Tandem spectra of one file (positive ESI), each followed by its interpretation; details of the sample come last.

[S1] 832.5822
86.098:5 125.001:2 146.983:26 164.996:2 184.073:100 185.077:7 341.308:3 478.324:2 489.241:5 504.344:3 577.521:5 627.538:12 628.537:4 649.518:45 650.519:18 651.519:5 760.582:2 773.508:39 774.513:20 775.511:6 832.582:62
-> Precursor loses C3H9N to 773.508. Tentative composition C46H84NNaO8P+. Class: Glycerophospholipids. (p = 0.61). Elutes at 561 s.

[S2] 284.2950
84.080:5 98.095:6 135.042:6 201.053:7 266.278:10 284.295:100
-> C18H38NO+; most likely C18H37NO as [M+H]+. No structure assigned. Elutes at 587 s.

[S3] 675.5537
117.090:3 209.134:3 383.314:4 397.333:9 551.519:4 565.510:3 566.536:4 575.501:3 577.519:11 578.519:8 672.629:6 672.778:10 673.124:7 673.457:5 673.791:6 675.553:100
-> Tentative composition C40H76NaO6+. Elutes at 653 s.

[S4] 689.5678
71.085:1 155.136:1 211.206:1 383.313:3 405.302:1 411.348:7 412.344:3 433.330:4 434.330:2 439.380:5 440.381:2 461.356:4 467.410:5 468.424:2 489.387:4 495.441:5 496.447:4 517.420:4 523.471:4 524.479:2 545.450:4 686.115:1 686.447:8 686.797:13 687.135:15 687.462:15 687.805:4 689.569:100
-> Tentative composition C41H78NaO6+. Elutes at 717 s.

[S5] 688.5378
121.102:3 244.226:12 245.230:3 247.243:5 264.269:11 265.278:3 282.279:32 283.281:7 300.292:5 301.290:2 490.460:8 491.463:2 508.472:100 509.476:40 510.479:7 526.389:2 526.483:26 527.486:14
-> Assigned ions: 508.472 C32H62NO3+, 282.279 C18H36NO+. Tentatively the lipid HexCer 32:1;O3 (C38H73NO9, [M+H]+). (p = 0.55). Elutes at 575 s.

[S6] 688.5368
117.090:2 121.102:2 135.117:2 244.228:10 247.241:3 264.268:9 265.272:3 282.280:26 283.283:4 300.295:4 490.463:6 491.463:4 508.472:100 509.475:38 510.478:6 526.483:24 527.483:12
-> Precursor loses C6H10O5 to 526.483, C6H12O6 to 508.472. Tentatively the lipid HexCer 32:1;O3 (C38H73NO9, [M+H]+). (p = 0.55). Elutes at 573 s.

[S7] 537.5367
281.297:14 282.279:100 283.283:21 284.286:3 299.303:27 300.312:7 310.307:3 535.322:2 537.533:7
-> Tentatively N-[2-(hexadecanoylamino)ethyl]hexadecanamide, CCCCCCCCCCCCCCCC(=O)NCCNC(=O)CCCCCCCCCCCCCCC or a related isomer (C34H68N2O2, [M+H]+). This scan alone may not settle the call. (p = 0.54). Elutes at 717 s.
Structure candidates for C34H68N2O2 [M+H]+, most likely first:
N-[2-(hexadecanoylamino)ethyl]hexadecanamide, CCCCCCCCCCCCCCCC(=O)NCCNC(=O)CCCCCCCCCCCCCCC: 0.54
other: 0.46

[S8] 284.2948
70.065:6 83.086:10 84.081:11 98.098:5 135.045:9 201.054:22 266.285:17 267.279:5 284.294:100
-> Precursor loses H2O to 266.285. C18H38NO+; most likely C18H37NO as [M+H]+. No structure assigned. (p = 0.82). Elutes at 588 s.

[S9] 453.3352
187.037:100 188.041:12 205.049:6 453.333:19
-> Tentative composition C28H46NaO3+. (p = 0.58). Elutes at 640 s.
Structure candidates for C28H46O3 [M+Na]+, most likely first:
Cc1c(O)cc2c(c1C=O)OC(C)(CCCC(C)CCCC(C)CCCC(C)C)CC2: 0.11
Cc1cc(O)c(C=O)c2c1OC(C)(CCCC(C)CCCC(C)CCCC(C)C)CC2: 0.10
CC(=O)c1c(O)ccc2c1OC(C)(CCCC(C)CCCC(C)CCCC(C)C)CC2: 0.06
CC(=O)c1cc2c(cc1O)OC(C)(CCCC(C)CCCC(C)CCCC(C)C)CC2: 0.04
other: 0.69

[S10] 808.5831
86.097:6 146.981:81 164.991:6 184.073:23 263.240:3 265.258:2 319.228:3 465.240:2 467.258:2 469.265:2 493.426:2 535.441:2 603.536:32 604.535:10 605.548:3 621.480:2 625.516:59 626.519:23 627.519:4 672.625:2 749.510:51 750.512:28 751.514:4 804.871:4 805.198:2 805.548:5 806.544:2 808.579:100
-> Precursor loses C3H9N to 749.510. C44H84NNaO8P+; most likely C44H84NO8P as [M+Na]+. No structure assigned. Class: Glycerophospholipids. (p = 0.70). Elutes at 684 s.

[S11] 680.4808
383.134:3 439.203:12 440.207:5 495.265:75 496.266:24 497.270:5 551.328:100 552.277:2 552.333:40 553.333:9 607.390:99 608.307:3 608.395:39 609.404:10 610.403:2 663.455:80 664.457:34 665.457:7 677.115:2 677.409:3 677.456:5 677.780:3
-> Precursor loses NH3 to 663.455. Likely Tris(2,4-di-tert-butylphenyl)phosphate, CC(C)(C)c1ccc(OP(=O)(Oc2ccc(C(C)(C)C)cc2C(C)(C)C)Oc2ccc(C(C)(C)C)cc2C(C)(C)C)c(C(C)(C)C)c1 (C42H63O4P, [M+NH4]+). Class: Organic phosphoric acids and derivatives. (p = 0.83). Elutes at 707 s.
Structure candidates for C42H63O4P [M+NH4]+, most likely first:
Tris(2,4-di-tert-butylphenyl)phosphate, CC(C)(C)c1ccc(OP(=O)(Oc2ccc(C(C)(C)C)cc2C(C)(C)C)Oc2ccc(C(C)(C)C)cc2C(C)(C)C)c(C(C)(C)C)c1: 0.83
other: 0.17

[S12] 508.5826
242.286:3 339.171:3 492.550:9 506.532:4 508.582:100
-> Tentative composition C35H74N+. Elutes at 635 s.

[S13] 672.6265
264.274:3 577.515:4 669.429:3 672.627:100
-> Composition C42H83NNaO3+; not identified further. Another ion of the same compound would help confirm this. Elutes at 683 s.

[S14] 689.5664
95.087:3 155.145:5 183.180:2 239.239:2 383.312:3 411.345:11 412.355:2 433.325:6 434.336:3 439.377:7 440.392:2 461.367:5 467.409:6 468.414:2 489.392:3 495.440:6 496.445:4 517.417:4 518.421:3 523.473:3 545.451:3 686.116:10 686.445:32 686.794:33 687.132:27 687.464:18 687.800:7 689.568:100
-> Peaks explained: 523.473 C33H63O4+, 489.392 C29H54NaO4+, 411.345 C23H48NaO4+, 383.312 C21H44NaO4+. Tentative composition C41H78NaO6+. Elutes at 714 s.

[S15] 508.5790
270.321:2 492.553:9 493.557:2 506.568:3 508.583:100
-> Reads as inorganic or metal-containing ion. (p = 0.80). Elutes at 646 s.

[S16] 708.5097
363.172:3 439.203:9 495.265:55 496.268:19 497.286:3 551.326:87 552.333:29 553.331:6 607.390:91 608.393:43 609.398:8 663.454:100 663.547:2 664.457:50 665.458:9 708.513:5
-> Precursor loses C2H7N to 663.454. Formula candidates: C37H76NO7P2+ (76% of fragment height). Elutes at 707 s.

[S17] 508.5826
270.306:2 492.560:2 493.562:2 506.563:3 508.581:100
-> Tentative composition C35H74N+. This scan alone may not settle the call. Elutes at 663 s.

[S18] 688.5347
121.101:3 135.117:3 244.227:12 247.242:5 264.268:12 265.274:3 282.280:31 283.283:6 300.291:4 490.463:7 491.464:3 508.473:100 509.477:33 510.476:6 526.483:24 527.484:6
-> Precursor loses C6H10O5 to 526.483, C6H12O6 to 508.473. Tentatively the lipid HexCer 32:1;O3 (C38H73NO9, [M+H]+). (p = 0.55). Elutes at 578 s.

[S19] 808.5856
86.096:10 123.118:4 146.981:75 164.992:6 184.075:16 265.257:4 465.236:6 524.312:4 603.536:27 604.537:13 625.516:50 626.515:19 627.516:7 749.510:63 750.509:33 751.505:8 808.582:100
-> Precursor loses C3H9N to 749.510. Peaks explained: 749.510 C41H75NaO8P+, 603.536 C39H71O4+, 146.981 C2H5NaO4P+. C44H84NNaO8P+; most likely C44H84NO8P as [M+Na]+. No structure assigned. Class: Glycerophospholipids. (p = 0.70). Elutes at 715 s.

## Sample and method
Source given for the study: food metagenome
Acquired on: maXis
Preparation in this study: Standard ethanol extraction of food; C18 reversed-phase UHPLC, Bruker maXis Impact, positive polarity LC-MS/MS.
Sample: material: food; method: C18 RP-UHPLC, positive polarity, maXis Impact; food item: fava bean from veggie dish; extract: ethanol
Title: GFOP - Food - Plate9 complex
Repository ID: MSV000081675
